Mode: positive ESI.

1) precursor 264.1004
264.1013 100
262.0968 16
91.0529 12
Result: Ion formula probably C17H14NO2+. A better scan would help confirm this. RT 4.4 min.

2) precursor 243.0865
243.0869 100 C12H11N4O2+ (precursor)
198.0658 45 C11H8N3O+
197.1281 66
172.0862 47 C10H10N3+
170.0701 12 C10H8N3+
169.1332 12
154.0737 10
145.0750 10 C9H9N2+
120.0802 14
113.1065 10
Result: C12H10N4O2, seen as [M+H]+; assigned to lumichrome, Cc1cc2nc3[nH]c(=O)[nH]c(=O)c3nc2cc1C. Likely class: Pteridines and derivatives. RT 5.2 min.
Chance of each structure for C12H10N4O2 [M+H]+: lumichrome, Cc1cc2nc3[nH]c(=O)[nH]c(=O)c3nc2cc1C (0.96); something else (0.04)

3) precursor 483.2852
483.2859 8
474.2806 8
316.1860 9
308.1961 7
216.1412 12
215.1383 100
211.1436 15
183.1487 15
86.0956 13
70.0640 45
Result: Small ions: 86.0956 C5H12N+, 70.0640 C4H8N+. RT 5.5 min.

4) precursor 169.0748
169.0755 100 C11H9N2+ (precursor)
142.0632 4
115.0539 14 C9H7+
Result: [M+H]+ of C11H8N2; best candidate, uncertain: Norharman, c1ccc2c(c1)[nH]c1cnccc12. Likely class: Indoles and derivatives. RT 3.5 min.
Chance of each structure for C11H8N2 [M+H]+: Norharman, c1ccc2c(c1)[nH]c1cnccc12 (0.54); 5-Carboline, c1ccc2c(c1)[nH]c1ccncc12 (0.04); something else (0.42)

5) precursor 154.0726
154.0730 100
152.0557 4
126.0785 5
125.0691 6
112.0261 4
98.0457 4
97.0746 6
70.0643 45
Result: Mass differences fit CO to 126.0785. Small ions: 97.0746 C5H9N2+. RT 4.6 min.

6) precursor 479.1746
477.1955 15
378.1253 5 C16H25N3NaO2S2+
252.0840 11
251.0819 100
Result: Ion formula probably C20H32N4NaO4S2+. RT 2.9 min.

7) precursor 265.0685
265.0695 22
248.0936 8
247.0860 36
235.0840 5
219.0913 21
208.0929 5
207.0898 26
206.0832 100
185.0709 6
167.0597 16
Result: Composition C12H10N4NaO2+; not identified further. Another ion of the same compound would help confirm this. RT 5.4 min.

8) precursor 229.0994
229.1007 10 C10H17N2O2S+ (precursor)
182.1000 9
181.0968 100 C9H13N2O2+
153.1016 6 C8H13N2O+
125.0702 33 C6H9N2O+
84.0433 5 C4H6NO+
70.0643 6 C4H8N+
Result: [M+H]+ of C10H16N2O2S; a weak lead is cyclo(methionylpropyl), CSCCC1NC(=O)C2CCCN2C1=O or something close to it. RT 2.5 min.
Chance of each structure for C10H16N2O2S [M+H]+: cyclo(methionylpropyl), CSCCC1NC(=O)C2CCCN2C1=O (0.60); something else (0.40)

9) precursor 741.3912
741.3915 100 C36H53N8O9+ (precursor)
484.2917 15
365.2186 17
337.2231 35
252.1335 12 C12H18N3O3+
230.1133 54
217.1339 14
183.1481 18 C10H19N2O+
155.0808 27 C7H11N2O2+
70.0641 14 C4H8N+
Result: Ion C36H53N8O9+, likely [M+H]+ of C36H52N8O9; structure open. RT 5.2 min.
Chance of each structure for C36H52N8O9 [M+H]+: CCC(C)C(NC(=O)C1CCCN1C(=O)CNC(=O)C1CCCN1C(=O)C(N)Cc1ccccc1)C(=O)N1CCCC1C(=O)NC(CC(N)=O)C(=O)O (0.47); something else (0.53)

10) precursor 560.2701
560.2704 100 C27H38N5O8+ (precursor)
347.1075 8
246.1146 7
245.1124 85 C10H17N2O5+
229.1534 7 C11H21N2O3+
217.1339 10
169.0967 34 C8H13N2O2+
141.1016 47 C7H13N2O+
120.0801 21 C8H10N+
70.0641 35 C4H8N+
Result: [M+H]+ of C27H37N5O8; probably CC(N)C(=O)N1CCCC1C(=O)NC(Cc1ccccc1)C(=O)N1CCCC1C(=O)NC(CCC(=O)O)C(=O)O or a near isomer. Likely class: Polypeptides. RT 4.4 min.
Chance of each structure for C27H37N5O8 [M+H]+: CC(N)C(=O)N1CCCC1C(=O)NC(Cc1ccccc1)C(=O)N1CCCC1C(=O)NC(CCC(=O)O)C(=O)O (0.76); something else (0.24)

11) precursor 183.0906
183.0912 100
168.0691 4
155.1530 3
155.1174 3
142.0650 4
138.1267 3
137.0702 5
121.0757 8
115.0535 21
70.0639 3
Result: [M+H]+ of C12H10N2, probably Harman, Cc1nccc2c1[nH]c1ccccc12. RT 3.6 min.

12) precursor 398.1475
398.1487 51 C16H24N5O5S+ (precursor)
267.1090 10
266.1067 77
248.0943 14
231.0694 5 C11H11N4S+
183.0516 7
182.0488 100 C6H8N5S+
Result: [M+H]+ of C16H23N5O5S; best candidate, uncertain: 2-Methylthioribosyl-trans-zeatin, CSc1nc(NCC=C(C)CO)c2ncn(C3OC(CO)C(O)C3O)c2n1. RT 5.5 min.
Chance of each structure for C16H23N5O5S [M+H]+: 2-Methylthioribosyl-trans-zeatin, CSc1nc(NCC=C(C)CO)c2ncn(C3OC(CO)C(O)C3O)c2n1 (0.70); something else (0.30)

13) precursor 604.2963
604.2968 100 C29H42N5O9+ (precursor)
326.1709 19
261.1229 33 C14H17N2O3+
233.1286 36
227.1027 40
197.1277 44 C10H17N2O2+
169.1332 51 C9H17N2O+
136.0753 41 C8H10NO+
116.0701 16 C5H10NO2+
70.0641 32 C4H8N+
Result: [M+H]+ of C29H41N5O9; probably beta-casochemotide-1, CC(C)C(NC(=O)C1CCCN1C(=O)C(N)Cc1ccc(O)cc1)C(=O)NC(CCC(=O)O)C(=O)N1CCCC1C(=O)O or a near isomer. Likely class: Polypeptides. RT 4.2 min.
Chance of each structure for C29H41N5O9 [M+H]+: beta-casochemotide-1, CC(C)C(NC(=O)C1CCCN1C(=O)C(N)Cc1ccc(O)cc1)C(=O)NC(CCC(=O)O)C(=O)N1CCCC1C(=O)O (0.75); something else (0.25)

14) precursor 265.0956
265.0964 100 C16H13N2O2+ (precursor)
248.0922 3
247.0861 19 C16H11N2O+
235.0865 4 C15H11N2O+
219.0913 14 C15H11N2+
207.0891 13
206.0838 46 C14H10N2+•
185.0710 4
167.0609 8
Result: [M+H]+ of C16H12N2O2, probably Perlolyrine, OCc1ccc(-c2nccc3c2[nH]c2ccccc23)o1. RT 5.3 min.
Chance of each structure for C16H12N2O2 [M+H]+: Perlolyrine, OCc1ccc(-c2nccc3c2[nH]c2ccccc23)o1 (0.74); something else (0.26)

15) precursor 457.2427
262.1262 12
261.1234 100 C17H15N3+•
197.1279 37 C10H17N2O2+
155.0808 6 C7H11N2O2+
136.0749 15 C8H10NO+
107.0485 6 C7H7O+
70.0642 9 C4H8N+
Result: [M+H]+ of C24H32N4O5; a weak lead is Mabetailiamide, CC(C)C1NC(=O)C2CCCN2C(=O)C(Cc2ccc(O)cc2)NC(=O)C2CCCN2C1=O or something close to it. Likely class: Carboxylic acids and derivatives. RT 1.9 min.
Chance of each structure for C24H32N4O5 [M+H]+: Mabetailiamide, CC(C)C1NC(=O)C2CCCN2C(=O)C(Cc2ccc(O)cc2)NC(=O)C2CCCN2C1=O (0.60); something else (0.40)

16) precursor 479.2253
299.0901 11 C17H15O5+
284.1073 13
283.1046 100 C14H16N2NaO3+
281.0807 10 C17H13O4+
84.9589 7
Result: Ion C24H32N4NaO5+, likely [M+Na]+ of C24H32N4O5; structure open. Likely class: Carboxylic acids and derivatives. Another ion of the same compound would help confirm this. RT 1.9 min.

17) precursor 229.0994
229.1008 9 C10H17N2O2S+ (precursor)
182.0997 11
181.0966 100 C9H13N2O2+
125.0702 38 C6H9N2O+
84.0435 6 C4H6NO+
70.0642 6 C4H8N+
Result: [M+H]+ of C10H16N2O2S; a weak lead is cyclo(methionylpropyl), CSCCC1NC(=O)C2CCCN2C1=O or something close to it. RT 2.0 min.
Chance of each structure for C10H16N2O2S [M+H]+: cyclo(methionylpropyl), CSCCC1NC(=O)C2CCCN2C1=O (0.60); something else (0.40)

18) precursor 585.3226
585.3237 100 C26H45N6O9+ (precursor)
227.1213 7
226.1184 49
198.1239 17
197.1288 12
169.1332 6 C9H17N2O+
115.0861 15 C5H11N2O+
101.0704 11 C4H9N2O+
84.0438 7 C4H6NO+
70.0641 27 C4H8N+
Result: [M+H]+ of C26H44N6O9; a weak lead is CC(C)CC(NC(=O)C(CCC(N)=O)NC(=O)C1CCCN1C(=O)C(N)C(C)C)C(=O)NC(CCC(=O)O)C(=O)O or something close to it. Likely class: Polypeptides. RT 4.0 min.
Chance of each structure for C26H44N6O9 [M+H]+: CC(C)CC(NC(=O)C(CCC(N)=O)NC(=O)C1CCCN1C(=O)C(N)C(C)C)C(=O)NC(CCC(=O)O)C(=O)O (0.13); something else (0.87)

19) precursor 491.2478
491.2488 100 C24H35N4O7+ (precursor)
344.1794 15 C15H26N3O6+
245.1269 11 C14H17N2O2+
229.1174 22 C10H17N2O4+
227.1015 15 C10H15N2O4+
217.1330 8 C13H17N2O+
199.1067 35 C9H15N2O3+
183.1113 11 C9H15N2O2+
120.0803 42 C8H10N+
70.0637 47
Result: Ion C24H35N4O7+, likely [M+H]+ of C24H34N4O7; structure open. Likely class: Polypeptides. RT 5.0 min.
Chance of each structure for C24H34N4O7 [M+H]+: CC(C)C(NC(=O)C(CCC(=O)O)NC(=O)C1CCCN1C(=O)C(N)Cc1ccccc1)C(=O)O (in silico) (0.23); something else (0.77)

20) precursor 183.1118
164.1052 6
156.1203 8
155.1174 100 C8H15N2O+
142.0643 6
136.1117 14
127.1222 37 C7H15N2+
121.0757 7 C7H9N2+
115.0537 29
112.0626 6
86.0955 10 C5H12N+
Result: Ion C9H15N2O2+, likely [M+H]+ of C9H14N2O2; structure open. RT 3.4 min.
Chance of each structure for C9H14N2O2 [M+H]+: Cyclo(dehydroala-Leu), C=C1NC(=O)C(CC(C)C)NC1=O (0.25); Brevibactin B, CC=C1NC(=O)C(C(C)C)NC1=O (0.04); something else (0.71)

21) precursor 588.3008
588.3004 81 C29H42N5O8+ (precursor)
326.1692 17 C15H24N3O5+
306.1206 14 C18H16N3O2+
263.1382 46 C14H19N2O3+
209.0917 15 C10H13N2O3+
197.1274 44 C10H17N2O2+
181.0967 18 C9H13N2O2+
169.1328 100 C9H17N2O+
166.0854 14 C9H12NO2+
70.0640 62 C4H8N+
Result: [M+H]+ of C29H41N5O8; a weak lead is CC(C)C(NC(=O)C1CCCN1)C(=O)NC(CCC(=O)O)C(=O)N1CCCC1C(=O)NC(Cc1ccccc1)C(=O)O or something close to it. Likely class: Polypeptides. RT 5.0 min.
Chance of each structure for C29H41N5O8 [M+H]+: CC(C)C(NC(=O)C1CCCN1)C(=O)NC(CCC(=O)O)C(=O)N1CCCC1C(=O)NC(Cc1ccccc1)C(=O)O (0.45); something else (0.55)

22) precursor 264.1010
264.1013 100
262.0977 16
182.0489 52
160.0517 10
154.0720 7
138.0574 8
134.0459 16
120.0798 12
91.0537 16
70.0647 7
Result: Small ions: 91.0537 C7H7+, 70.0647 C4H8N+. RT 4.6 min.

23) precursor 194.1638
194.1649 49 C11H20N3+ (precursor)
177.1387 64
169.1331 58
154.0734 81
124.1113 64 C8H14N+
122.0834 52 C7H10N2+•
100.0750 24
98.0596 46
72.0797 63 C4H10N+
70.0642 100 C4H8N+
Result: Ion formula probably C11H20N3+. RT 1.6 min.

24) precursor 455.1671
245.1282 16
240.0822 11
239.0785 100 C12H12N2NaO2+
Result: Ion formula probably C24H24N4NaO4+. RT 4.6 min.

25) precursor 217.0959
217.0976 17 C12H13N2O2+ (precursor)
175.0863 78 C10H11N2O+
172.1110 16
158.0594 28 C10H8NO+ (*CC(=O)c1c[nH]c2ccccc12)
157.0754 68 C10H9N2+
130.0641 100 C9H8N+ indolylmethyl (quinolinium)
118.0642 72 C8H8N+ (*c1c[nH]c2ccccc12)
105.0688 8 C8H9+
100.0386 81 C4H6NO2+ (*C(=O)CNC(C)=O)
72.0429 9
Result: [M+H]+ of C12H12N2O2, probably N-Acetyl-beta-oxotryptamine, CC(=O)NCC(=O)c1c[nH]c2ccccc12. Likely class: Indoles and derivatives. RT 4.6 min.
Chance of each structure for C12H12N2O2 [M+H]+: N-Acetyl-beta-oxotryptamine, CC(=O)NCC(=O)c1c[nH]c2ccccc12 (0.71); N-[(1S)-1-(1H-indol-3-yl)-2-oxoethyl]acetamide, CC(=O)NC(C=O)c1c[nH]c2ccccc12 (0.04); something else (0.25)

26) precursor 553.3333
553.3337 100 C26H45N6O7+ (precursor)
245.1294 11
244.1287 74 C10H18N3O4+
229.1558 11 C14H19N3+•
211.1431 25 C11H19N2O2+
183.1484 23 C10H19N2O+
169.1332 6 C9H17N2O+
147.0764 29 C5H11N2O3+
86.0958 8 C5H12N+
70.0644 26 C4H8N+
Result: [M+H]+ of C26H44N6O7; a weak lead is CC(C)CC(N)C(=O)N1CCCC1C(=O)NC(C(=O)N1CCCC1C(=O)NC(CCC(N)=O)C(=O)O)C(C)C or something close to it. RT 4.0 min.
Chance of each structure for C26H44N6O7 [M+H]+: CC(C)CC(N)C(=O)N1CCCC1C(=O)NC(C(=O)N1CCCC1C(=O)NC(CCC(N)=O)C(=O)O)C(C)C (0.52); something else (0.48)

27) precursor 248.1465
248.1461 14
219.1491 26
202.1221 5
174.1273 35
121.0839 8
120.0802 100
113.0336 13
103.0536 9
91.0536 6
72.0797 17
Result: Small ions: 174.1273 C12H16N+, 120.0802 C8H10N+, 103.0536 C8H7+, 91.0536 C7H7+, 72.0797 C4H10N+. Ranked ion formulas (unconfirmed): C15H22NS+ (score 0.10, explains 54%). RT 5.4 min.

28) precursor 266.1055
266.1061 69 C11H16N5OS+ (precursor)
248.0963 10 C11H14N5S+
183.0507 9
182.0488 100 C6H8N5S+ (*Nc1nc(SC)nc2nc[nH]c12)
165.0223 10 C6H5N4S+ (*c1nc(SC)nc2nc[nH]c12)
134.0454 27 C5H4N5+
Result: [M+H]+ of C11H15N5OS, probably CSc1nc(NCC=C(C)CO)c2[nH]cnc2n1. Likely class: Imidazopyrimidines. RT 4.9 min.
Chance of each structure for C11H15N5OS [M+H]+: CSc1nc(NCC=C(C)CO)c2[nH]cnc2n1 (0.73); something else (0.27)

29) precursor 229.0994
229.1016 9 C10H17N2O2S+ (precursor)
211.1073 5
182.1002 11
181.0966 100 C9H13N2O2+
153.1025 7
125.0706 33 C6H9N2O+
116.0700 21 C5H10NO2+
86.0958 11 C5H12N+
70.0642 12 C4H8N+
Result: [M+H]+ of C10H16N2O2S; a weak lead is cyclo(methionylpropyl), CSCCC1NC(=O)C2CCCN2C1=O or something close to it. RT 1.1 min.
Chance of each structure for C10H16N2O2S [M+H]+: cyclo(methionylpropyl), CSCCC1NC(=O)C2CCCN2C1=O (0.59); something else (0.41)

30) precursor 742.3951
742.3954 100 C33H56N7O12+ (precursor)
468.2812 10
397.2066 26
383.1921 26
369.2118 14
285.1266 11
284.1236 66
169.1335 14 C9H17N2O+
155.0806 17 C7H11N2O2+
70.0640 12 C4H8N+
Result: [M+H]+ of C33H55N7O12; a weak lead is CCC(C)C(NC(=O)C(CCC(=O)O)NC(=O)CNC(=O)C1CCCN1C(=O)C(N)C(C)C)C(=O)NC(C(=O)NC(CCC(=O)O)C(=O)O)C(C)C or something close to it. RT 4.4 min.
Chance of each structure for C33H55N7O12 [M+H]+: CCC(C)C(NC(=O)C(CCC(=O)O)NC(=O)CNC(=O)C1CCCN1C(=O)C(N)C(C)C)C(=O)NC(C(=O)NC(CCC(=O)O)C(=O)O)C(C)C (0.18); something else (0.82)

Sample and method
Sample origin: Burkholderia
Mass spectrometer: impact
Strain: Burkholderia multivorans ATCC 17616
Time: 48 h
Medium: LB
Extract: ethyl acetate
Data set: Burkholderia trimethoprim LB
Keywords: Burkholderia, Trimethoprim
Repository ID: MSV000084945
